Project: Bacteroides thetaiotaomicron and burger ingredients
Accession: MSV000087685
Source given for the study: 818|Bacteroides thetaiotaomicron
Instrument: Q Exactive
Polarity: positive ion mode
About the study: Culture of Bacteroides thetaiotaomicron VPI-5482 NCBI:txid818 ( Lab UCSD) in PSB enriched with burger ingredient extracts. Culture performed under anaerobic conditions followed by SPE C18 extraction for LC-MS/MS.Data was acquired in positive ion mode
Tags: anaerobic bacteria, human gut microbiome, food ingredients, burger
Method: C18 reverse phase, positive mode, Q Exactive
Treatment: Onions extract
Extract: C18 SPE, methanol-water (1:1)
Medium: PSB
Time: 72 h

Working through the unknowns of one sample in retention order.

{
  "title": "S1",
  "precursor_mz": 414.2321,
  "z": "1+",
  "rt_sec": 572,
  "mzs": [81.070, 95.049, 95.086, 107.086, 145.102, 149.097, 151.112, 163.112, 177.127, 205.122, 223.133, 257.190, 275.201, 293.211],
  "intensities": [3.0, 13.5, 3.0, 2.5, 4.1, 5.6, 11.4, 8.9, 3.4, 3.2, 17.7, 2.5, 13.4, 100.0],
  "annotation": ["", "C6H7O+", "", "", "C11H13+", "C10H13O+", "C10H15O+", "C11H15O+", "", "", "C13H19O3+", "", "C18H27O2+", "C18H29O3+"]
}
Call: Tentative composition C21H36NO5S+. This scan alone may not settle the call. Estimated probability 0.74.

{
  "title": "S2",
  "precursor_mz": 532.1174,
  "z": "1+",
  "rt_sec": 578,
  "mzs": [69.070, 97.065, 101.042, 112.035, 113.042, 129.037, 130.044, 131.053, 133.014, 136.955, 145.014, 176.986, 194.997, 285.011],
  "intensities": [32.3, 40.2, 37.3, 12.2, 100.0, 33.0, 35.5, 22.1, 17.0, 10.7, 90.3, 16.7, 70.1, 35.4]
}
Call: Small ions: 97.065 C6H9O+, 69.070 C5H9+. No formula scored well. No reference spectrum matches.

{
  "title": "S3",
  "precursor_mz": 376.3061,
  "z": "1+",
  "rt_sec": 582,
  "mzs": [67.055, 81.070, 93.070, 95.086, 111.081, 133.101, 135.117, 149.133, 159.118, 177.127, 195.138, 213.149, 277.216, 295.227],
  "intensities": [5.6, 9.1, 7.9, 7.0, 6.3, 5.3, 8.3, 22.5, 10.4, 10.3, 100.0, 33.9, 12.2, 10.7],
  "annotation": ["C5H7+", "C6H9+", "C7H9+", "C7H11+", "C7H11O+", "C10H13+", "C10H15+", "C11H17+", "C12H15+", "C12H17O+", "C12H19O2+", "", "C18H29O2+", "C18H31O3+"]
}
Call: Tentative composition C20H42NO5+. Estimated probability 0.89.
Candidates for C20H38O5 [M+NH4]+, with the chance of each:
- 11,13-dimethoxy-12-hydroxy-9-octadecenoic acid, CCCCCC(OC)C(O)C(C=CCCCCCCCC(=O)O)OC 0.06
- 9,12-dimethoxy-13-hydroxy-10-octadecenoic acid, CCCCCC(O)C(C=CC(CCCCCCCC(=O)O)OC)OC 0.04
- something else 0.90

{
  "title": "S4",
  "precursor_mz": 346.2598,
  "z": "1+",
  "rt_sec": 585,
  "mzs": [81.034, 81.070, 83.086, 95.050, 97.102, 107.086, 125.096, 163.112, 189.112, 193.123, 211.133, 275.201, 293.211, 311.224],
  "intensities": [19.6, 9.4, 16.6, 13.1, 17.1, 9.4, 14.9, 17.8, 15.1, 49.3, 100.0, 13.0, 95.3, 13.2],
  "annotation": ["C5H5O+", "C6H9+", "C6H11+", "C6H7O+", "C7H13+", "C8H11+", "C8H13O+", "C11H15O+", "C9H17O4+", "", "", "C18H27O2+", "C18H29O3+", ""]
}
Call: C18H36NO5+; most likely C18H32O5 as [M+NH4]+. No structure assigned. Estimated probability 0.96.

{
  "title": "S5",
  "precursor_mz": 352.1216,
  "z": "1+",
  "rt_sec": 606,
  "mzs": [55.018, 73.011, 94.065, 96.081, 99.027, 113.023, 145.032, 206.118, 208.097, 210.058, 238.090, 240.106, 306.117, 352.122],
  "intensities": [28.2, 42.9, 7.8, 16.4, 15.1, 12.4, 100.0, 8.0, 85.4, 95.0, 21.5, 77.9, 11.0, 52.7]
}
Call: Formula candidates: C17H22NO5S+, score 0.90. The first would be C17H21NO5S as [M+H]+. Under C17H22NO5S+: peaks explained: 240.106 C12H18NO2S+, 238.090 C12H16NO2S+, 210.058 C10H12NO2S+, 208.097 C11H14NO3+, 206.118 C12H16NO2+, 145.032 C6H9O2S+, 113.023 C5H5O3+, 99.027 C5H7S+, 96.081 C6H10N+, 94.065 C6H8N+, 73.011 C3H5S+, 55.018 C3H3O+. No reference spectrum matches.

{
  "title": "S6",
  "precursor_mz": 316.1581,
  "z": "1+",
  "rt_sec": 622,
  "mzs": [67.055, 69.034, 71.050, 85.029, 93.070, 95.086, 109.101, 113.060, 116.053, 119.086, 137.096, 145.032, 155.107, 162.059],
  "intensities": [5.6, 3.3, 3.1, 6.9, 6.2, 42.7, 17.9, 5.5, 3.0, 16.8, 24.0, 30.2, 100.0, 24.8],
  "annotation": ["C5H7+", "", "", "C4H5O2+", "C7H9+", "C7H11+", "C8H13+", "C6H9O2+", "", "C9H11+", "C9H13O+", "C6H9O2S+", "C9H15O2+", "C6H12NO2S+"]
}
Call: C15H26NO4S+; most likely C15H25NO4S as [M+H]+. No structure assigned. Estimated probability 0.81.
Candidates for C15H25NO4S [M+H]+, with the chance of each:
- C=CCSCC(NC(=O)CCC(=O)CCC(C)C)C(=O)O (in silico) 0.10
- something else 0.90

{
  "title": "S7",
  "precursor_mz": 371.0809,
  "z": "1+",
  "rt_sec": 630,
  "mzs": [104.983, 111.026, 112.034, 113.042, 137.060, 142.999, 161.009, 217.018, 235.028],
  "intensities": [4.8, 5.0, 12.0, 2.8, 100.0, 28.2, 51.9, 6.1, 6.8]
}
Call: Small ions: 137.060 C8H9O2+. Formula candidates: C17H15N4O4S+, score 0.38. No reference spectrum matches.

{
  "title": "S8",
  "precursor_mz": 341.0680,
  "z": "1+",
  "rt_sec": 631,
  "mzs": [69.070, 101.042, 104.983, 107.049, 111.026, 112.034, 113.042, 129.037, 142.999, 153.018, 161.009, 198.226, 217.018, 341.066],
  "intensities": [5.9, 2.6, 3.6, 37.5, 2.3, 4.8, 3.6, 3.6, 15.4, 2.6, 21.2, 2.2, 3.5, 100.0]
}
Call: Small ions: 107.049 C7H7O+, 69.070 C5H9+. No formula scored well. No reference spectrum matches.

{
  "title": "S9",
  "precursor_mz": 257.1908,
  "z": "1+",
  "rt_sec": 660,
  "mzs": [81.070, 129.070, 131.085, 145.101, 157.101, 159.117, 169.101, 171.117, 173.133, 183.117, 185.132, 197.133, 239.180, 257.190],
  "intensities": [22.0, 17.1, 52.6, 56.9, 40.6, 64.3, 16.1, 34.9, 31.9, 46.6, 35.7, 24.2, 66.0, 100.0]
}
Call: Precursor loses H2O to 239.180. Small ions: 173.133 C13H17+, 171.117 C13H15+, 159.117 C12H15+, 157.101 C12H13+, 145.101 C11H13+, 131.085 C10H11+, 129.070 C10H9+, 81.070 C6H9+. No formula scored well. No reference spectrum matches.

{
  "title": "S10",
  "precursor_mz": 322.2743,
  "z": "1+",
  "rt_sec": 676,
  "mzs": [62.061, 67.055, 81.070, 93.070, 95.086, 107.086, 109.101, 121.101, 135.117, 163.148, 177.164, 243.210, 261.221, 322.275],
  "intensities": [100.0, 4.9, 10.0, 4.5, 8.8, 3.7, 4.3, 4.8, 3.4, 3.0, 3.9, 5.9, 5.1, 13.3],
  "annotation": ["C2H8NO+", "C5H7+", "C6H9+", "C7H9+", "C7H11+", "", "C8H13+", "C9H13+", "", "", "", "C18H27+", "C18H29O+", "C20H36NO2+ (precursor)"]
}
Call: A weak lead: NAE 18:3, C20H35NO2, [M+H]+. Estimated probability 0.98.

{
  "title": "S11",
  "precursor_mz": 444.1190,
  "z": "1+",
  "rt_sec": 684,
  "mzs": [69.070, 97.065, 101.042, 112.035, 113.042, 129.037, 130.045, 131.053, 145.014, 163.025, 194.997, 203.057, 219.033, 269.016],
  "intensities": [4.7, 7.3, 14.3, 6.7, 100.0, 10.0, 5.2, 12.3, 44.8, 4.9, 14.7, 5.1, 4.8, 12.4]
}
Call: Small ions: 97.065 C6H9O+. No formula scored well. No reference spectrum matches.

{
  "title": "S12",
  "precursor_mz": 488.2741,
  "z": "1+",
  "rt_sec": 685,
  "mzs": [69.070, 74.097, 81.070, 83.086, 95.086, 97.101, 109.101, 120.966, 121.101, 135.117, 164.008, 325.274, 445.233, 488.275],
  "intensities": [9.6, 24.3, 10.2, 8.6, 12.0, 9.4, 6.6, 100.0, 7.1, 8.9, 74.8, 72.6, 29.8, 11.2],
  "annotation": ["C5H9+", "C4H12N+", "C6H9+", "C6H11+", "C7H11+", "C7H13+", "C8H13+", "", "C9H13+", "C10H15+", "C2H8NNaO4P+", "C20H37O3+", "C20H39NaO7P+", "C22H44NNaO7P+ (precursor)"]
}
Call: Ion formula C22H44NNaO7P+; adduct and structure open. Class: Glycerophospholipids. Estimated probability 0.98.

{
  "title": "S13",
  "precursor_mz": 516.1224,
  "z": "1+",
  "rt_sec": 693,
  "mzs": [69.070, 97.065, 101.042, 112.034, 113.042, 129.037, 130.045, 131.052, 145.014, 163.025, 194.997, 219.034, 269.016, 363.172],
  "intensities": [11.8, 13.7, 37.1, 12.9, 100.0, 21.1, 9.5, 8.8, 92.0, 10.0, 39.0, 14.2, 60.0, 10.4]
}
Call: Small ions: 97.065 C6H9O+, 69.070 C5H9+. No formula scored well. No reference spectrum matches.

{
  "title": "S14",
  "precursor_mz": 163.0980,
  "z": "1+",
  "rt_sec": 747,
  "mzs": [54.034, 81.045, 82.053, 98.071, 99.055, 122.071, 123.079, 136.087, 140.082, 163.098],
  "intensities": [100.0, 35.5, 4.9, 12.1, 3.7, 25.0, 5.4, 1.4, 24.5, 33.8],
  "annotation": ["C3H4N+", "C4H5N2+", "", "C4H8N3+", "", "C6H8N3+", "", "", "", "C8H11N4+ (precursor)"]
}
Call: C8H11N4+; most likely C8H10N4 as [M+H]+. No structure assigned. Estimated probability 0.89.

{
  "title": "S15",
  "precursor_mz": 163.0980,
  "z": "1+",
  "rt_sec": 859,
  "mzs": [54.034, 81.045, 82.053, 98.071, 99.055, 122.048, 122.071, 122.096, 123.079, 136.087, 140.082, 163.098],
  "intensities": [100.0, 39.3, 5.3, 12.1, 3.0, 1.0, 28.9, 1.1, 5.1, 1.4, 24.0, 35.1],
  "annotation": ["C3H4N+", "C4H5N2+", "", "C4H8N3+", "", "", "C6H8N3+", "", "", "", "", "C8H11N4+ (precursor)"]
}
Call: C8H11N4+; most likely C8H10N4 as [M+H]+. No structure assigned. Estimated probability 0.89.

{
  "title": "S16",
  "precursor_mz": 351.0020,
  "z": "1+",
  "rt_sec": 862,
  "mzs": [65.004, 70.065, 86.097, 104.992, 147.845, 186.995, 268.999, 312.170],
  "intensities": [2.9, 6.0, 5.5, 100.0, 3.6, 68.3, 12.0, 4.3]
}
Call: Probably not a sample metabolite as such: salt cluster ion, C8H12O8Na5+. Estimated probability 0.97.

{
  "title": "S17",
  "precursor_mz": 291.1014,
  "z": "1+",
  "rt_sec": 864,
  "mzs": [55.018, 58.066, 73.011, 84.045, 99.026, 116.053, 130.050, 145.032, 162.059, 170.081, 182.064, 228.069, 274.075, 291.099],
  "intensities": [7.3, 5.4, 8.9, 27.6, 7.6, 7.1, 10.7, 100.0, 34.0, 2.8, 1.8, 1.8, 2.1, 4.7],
  "annotation": ["C3H3O+", "C3H8N+", "C3H5S+", "C4H6NO+", "C5H7S+", "C5H10NS+", "C5H8NO3+", "C6H9O2S+", "C6H12NO2S+", "", "", "", "", "C11H19N2O5S+ (precursor)"]
}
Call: Tentatively CC=CSCC(NC(=O)CCC(N)C(=O)O)C(=O)O or a related isomer (C11H18N2O5S, [M+H]+). Estimated probability 0.51.
Candidates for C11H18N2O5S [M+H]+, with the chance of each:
- CC=CSCC(NC(=O)CCC(N)C(=O)O)C(=O)O 0.39
- something else 0.61
